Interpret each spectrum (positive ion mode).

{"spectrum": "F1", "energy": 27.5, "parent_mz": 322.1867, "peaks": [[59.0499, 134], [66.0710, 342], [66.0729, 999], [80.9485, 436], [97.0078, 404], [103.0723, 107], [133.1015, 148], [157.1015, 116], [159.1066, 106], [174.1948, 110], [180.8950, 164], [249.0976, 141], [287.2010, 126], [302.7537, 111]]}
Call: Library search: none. No formula scored well. Eluted at 1.3 min.

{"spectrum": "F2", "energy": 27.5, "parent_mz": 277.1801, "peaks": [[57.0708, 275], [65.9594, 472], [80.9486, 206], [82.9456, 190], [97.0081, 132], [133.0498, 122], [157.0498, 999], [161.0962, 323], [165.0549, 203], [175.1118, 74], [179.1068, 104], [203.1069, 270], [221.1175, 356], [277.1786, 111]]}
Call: Best ion formula, uncertain: C17H25O3+. Some main peaks are unassigned, so the spectrum may be mixed. The spectrum may be mixed. Eluted at 1.6 min.

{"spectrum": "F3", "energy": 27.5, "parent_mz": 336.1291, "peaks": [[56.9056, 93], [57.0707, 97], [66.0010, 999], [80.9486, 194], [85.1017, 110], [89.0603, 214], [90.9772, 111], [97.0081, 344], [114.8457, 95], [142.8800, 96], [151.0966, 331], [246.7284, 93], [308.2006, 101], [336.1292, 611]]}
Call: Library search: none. No formula scored well. Small ions: 151.0966 C6H15O4+, 89.0603 C4H9O2+, 85.1017 C6H13+. The spectrum may be mixed. Eluted at 1.7 min.

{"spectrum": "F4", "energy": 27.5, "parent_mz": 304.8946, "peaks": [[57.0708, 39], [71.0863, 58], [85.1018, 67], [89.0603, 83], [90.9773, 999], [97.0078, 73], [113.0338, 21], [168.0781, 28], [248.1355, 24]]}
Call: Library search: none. No formula scored well. Small ions: 89.0603 C4H9O2+, 85.1018 C6H13+. Eluted at 2.3 min.

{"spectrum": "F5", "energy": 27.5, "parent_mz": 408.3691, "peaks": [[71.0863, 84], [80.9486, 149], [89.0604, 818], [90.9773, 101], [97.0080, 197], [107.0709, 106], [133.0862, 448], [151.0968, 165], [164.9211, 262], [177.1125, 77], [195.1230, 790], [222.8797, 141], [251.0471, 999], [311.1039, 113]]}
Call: Best ion formula, uncertain: C22H50NO5+. The spectrum may be mixed. Eluted at 2.5 min.
Peak assignments: 71.0863: C5H11+; 107.0709: C4H11O3+; 151.0968: C6H15O4+; 195.1230: C8H19O5+
Chance of each structure for C22H46O5 [M+NH4]+: 2-[2-[2-(2-tetradecoxyethoxy)ethoxy]ethoxy]ethanol, CCCCCCCCCCCCCCOCCOCCOCCOCCO 0.39; CCCCCCCCCCCCC(C)OCCOCCOCCOCCO (in silico) 0.03; not listed 0.58

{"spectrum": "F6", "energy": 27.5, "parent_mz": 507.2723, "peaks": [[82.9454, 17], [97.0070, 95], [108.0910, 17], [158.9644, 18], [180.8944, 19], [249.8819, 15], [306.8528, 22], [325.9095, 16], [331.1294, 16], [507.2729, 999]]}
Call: Best ion formula, uncertain: C29H40NaO6+. Another ion of the same compound would help confirm this. Eluted at 3.2 min.

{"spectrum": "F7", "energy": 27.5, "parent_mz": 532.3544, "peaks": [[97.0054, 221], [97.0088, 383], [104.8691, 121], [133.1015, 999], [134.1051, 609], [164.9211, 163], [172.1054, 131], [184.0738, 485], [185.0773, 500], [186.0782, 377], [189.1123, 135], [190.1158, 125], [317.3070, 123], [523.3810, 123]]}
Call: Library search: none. No formula scored well. Small ions: 133.1015 C10H13+. Eluted at 3.2 min.

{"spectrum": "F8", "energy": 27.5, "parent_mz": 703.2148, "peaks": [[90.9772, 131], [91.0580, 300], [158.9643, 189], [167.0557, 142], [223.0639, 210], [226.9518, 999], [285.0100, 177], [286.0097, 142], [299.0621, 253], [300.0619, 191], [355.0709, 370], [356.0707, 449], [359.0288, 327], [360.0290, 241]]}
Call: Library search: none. No formula scored well. Eluted at 6.2 min.

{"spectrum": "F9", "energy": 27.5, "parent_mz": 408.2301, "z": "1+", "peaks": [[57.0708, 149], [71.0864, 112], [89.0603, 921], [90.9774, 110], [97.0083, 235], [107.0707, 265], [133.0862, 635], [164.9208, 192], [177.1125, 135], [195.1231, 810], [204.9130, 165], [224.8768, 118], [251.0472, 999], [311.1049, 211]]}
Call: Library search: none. No formula scored well. Small ions: 133.0862 C6H13O3+, 107.0707 C4H11O3+, 89.0603 C4H9O2+. The spectrum may be mixed. Eluted at 6.3 min.

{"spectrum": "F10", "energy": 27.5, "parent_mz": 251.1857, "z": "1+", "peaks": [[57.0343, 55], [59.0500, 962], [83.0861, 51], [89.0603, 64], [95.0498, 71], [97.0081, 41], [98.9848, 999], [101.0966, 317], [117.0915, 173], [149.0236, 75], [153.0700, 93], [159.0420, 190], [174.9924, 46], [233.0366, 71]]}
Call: Likely formula C12H26O5 ([M+H]+, ion C12H27O5+). Class: Organooxygen compounds. The spectrum may be mixed. Eluted at 11.2 min.
Peak assignments: 57.0343: C3H5O+; 59.0500: C3H7O+; 83.0861: C6H11+; 89.0603: C4H9O2+; 95.0498: C6H7O+; 101.0966: C6H13O+; 117.0915: C6H13O2+
Chance of each structure for C12H26O5 [M+H]+: Tetrapropylene glycol, CC(O)COC(C)COC(C)COC(C)CO 0.31; 1-[2-[2-(2-hydroxypropoxy)propoxy]propoxy]propan-2-ol, CC(O)COCC(C)OCC(C)OCC(C)O 0.06; 3-[3-[3-(3-hydroxypropoxy)propoxy]propoxy]propan-1-ol, OCCCOCCCOCCCOCCCO 0.05; CC(O)COC(C)COCC(C)OCC(C)O 0.03; not listed 0.55

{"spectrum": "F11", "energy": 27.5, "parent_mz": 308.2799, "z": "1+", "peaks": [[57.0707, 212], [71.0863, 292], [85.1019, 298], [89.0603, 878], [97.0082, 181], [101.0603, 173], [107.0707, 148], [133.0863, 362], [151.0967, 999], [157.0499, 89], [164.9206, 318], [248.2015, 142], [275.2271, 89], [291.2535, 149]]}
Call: Tentatively 2-[2-(2-decoxyethoxy)ethoxy]ethanol, CCCCCCCCCCOCCOCCOCCO or a related isomer (C16H34O4, [M+NH4]+). Class: Organooxygen compounds. Eluted at 12.9 min.
Peak assignments: 57.0707: C4H9+; 71.0863: C5H11+; 85.1019: C6H13+; 101.0603: C5H9O2+; 107.0707: C4H11O3+; 151.0967: C6H15O4+; 291.2535: C16H35O4+
Chance of each structure for C16H34O4 [M+NH4]+: 2-[2-(2-decoxyethoxy)ethoxy]ethanol, CCCCCCCCCCOCCOCCOCCO 0.39; 2-[2-(2-decan-2-yloxyethoxy)ethoxy]ethanol, CCCCCCCCC(C)OCCOCCOCCO 0.18; not listed 0.43

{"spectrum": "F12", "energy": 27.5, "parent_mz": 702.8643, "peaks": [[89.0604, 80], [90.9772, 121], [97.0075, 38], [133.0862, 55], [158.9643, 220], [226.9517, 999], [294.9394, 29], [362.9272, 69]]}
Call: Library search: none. No formula scored well. Small ions: 133.0862 C6H13O3+, 89.0604 C4H9O2+. Eluted at 14.9 min.

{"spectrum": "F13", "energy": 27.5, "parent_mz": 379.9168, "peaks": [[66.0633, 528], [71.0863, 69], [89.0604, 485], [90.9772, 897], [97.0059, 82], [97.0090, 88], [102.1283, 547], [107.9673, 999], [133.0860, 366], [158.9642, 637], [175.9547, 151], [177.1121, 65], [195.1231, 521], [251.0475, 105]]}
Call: Probably not a sample metabolite as such: salt cluster ion, C4H4NO11Na6+. The spectrum may be mixed. Eluted at 20.2 min.

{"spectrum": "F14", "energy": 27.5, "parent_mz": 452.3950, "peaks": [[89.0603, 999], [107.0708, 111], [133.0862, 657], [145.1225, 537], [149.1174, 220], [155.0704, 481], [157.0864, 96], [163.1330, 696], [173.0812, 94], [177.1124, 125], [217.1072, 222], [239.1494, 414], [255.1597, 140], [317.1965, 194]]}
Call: Likely formula C24H50O6 ([M+NH4]+, ion C24H54NO6+). The spectrum may be mixed. Eluted at 20.7 min.
Peak assignments: 107.0708: C4H11O3+; 145.1225: C8H17O2+; 149.1174: C7H17O3+; 155.0704: C8H11O3+; 157.0864: C8H13O3+; 163.1330: C8H19O3+; 173.0812: C8H13O4+; 239.1494: C10H23O6+
Chance of each structure for C24H50O6 [M+NH4]+: CCCCCCCCCCCCCCOCCOCCOCCOCCOCCO 0.15; CCCCCCCCCCOCCOCCOCCOCCOCCOCCCC 0.09; not listed 0.76

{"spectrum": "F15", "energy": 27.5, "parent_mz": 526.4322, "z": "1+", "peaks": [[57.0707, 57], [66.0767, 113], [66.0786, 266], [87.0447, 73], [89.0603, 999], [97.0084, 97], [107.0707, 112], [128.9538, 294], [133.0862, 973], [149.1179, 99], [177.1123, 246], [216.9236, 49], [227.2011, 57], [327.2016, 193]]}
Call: Likely formula C27H56O8 ([M+NH4]+, ion C27H60NO8+). Class: Organooxygen compounds. Eluted at 21.4 min.
Peak assignments: 57.0707: C4H9+; 87.0447: C4H7O2+; 107.0707: C4H11O3+; 149.1179: C7H17O3+; 227.2011: C14H27O2+; 327.2016: C14H31O8+
Chance of each structure for C27H56O8 [M+NH4]+: CCCCCCCCCCCCCOCCOCCOCCOCCOCCOCCOCCO 0.27; CC(C)CCCCCCCCCCOCCOCCOCCOCCOCCOCCOCCO 0.07; CCCCCCCCCCCC(C)OCCOCCOCCOCCOCCOCCOCCO (in silico) 0.04; not listed 0.62

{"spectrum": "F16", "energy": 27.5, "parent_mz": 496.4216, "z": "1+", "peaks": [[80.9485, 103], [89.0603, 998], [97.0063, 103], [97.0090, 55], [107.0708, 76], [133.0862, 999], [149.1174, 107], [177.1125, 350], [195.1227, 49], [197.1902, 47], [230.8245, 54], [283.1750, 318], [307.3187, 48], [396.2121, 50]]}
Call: Likely formula C26H54O7 ([M+NH4]+, ion C26H58NO7+). Eluted at 28.0 min.
Peak assignments: 107.0708: C4H11O3+; 149.1174: C7H17O3+; 195.1227: C8H19O5+; 197.1902: C13H25O+; 283.1750: C12H27O7+
Chance of each structure for C26H54O7 [M+NH4]+: 3,6,9,12,15,18-Hexaoxadotriacontan-1-ol, CCCCCCCCCCCCCCOCCOCCOCCOCCOCCOCCO 0.30; CCCCCCCCCCCCC(C)OCCOCCOCCOCCOCCOCCO (in silico) 0.07; not listed 0.63

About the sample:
Source: Homo sapiens
Acquired on: Thermo Q Exactive Orbitrap
This injection: material: Adipocyte spheroids; extract: ACN phase; strain: TERT-hWA; method: ACN phase; reversed phase C18; positive mode; time: day 6; treatment: adipogenic differentiation cocktail
Project: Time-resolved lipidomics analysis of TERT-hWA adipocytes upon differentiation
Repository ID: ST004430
